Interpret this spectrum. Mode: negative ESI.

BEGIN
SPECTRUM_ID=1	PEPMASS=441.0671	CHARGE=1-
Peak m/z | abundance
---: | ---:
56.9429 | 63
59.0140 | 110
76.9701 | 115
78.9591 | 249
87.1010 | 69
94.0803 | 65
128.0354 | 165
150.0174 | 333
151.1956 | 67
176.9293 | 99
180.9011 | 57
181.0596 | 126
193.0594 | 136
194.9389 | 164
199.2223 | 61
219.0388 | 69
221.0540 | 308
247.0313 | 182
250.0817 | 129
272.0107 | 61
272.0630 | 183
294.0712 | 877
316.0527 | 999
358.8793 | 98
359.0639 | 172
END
Small ions: 128.0354 C5H6NO3-, 59.0140 C2H3O2-. Retention 477 s. Energy setting: 77.

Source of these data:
Species: Mus musculus
Acquired on: Thermo orbitrap exploris 240
Genotype: control (empty vector)
Time: 24 h
Material: differentiated brown adipocytes
Treatment: 13C-labelled BCAA (Leu, Ile, Val) tracer
This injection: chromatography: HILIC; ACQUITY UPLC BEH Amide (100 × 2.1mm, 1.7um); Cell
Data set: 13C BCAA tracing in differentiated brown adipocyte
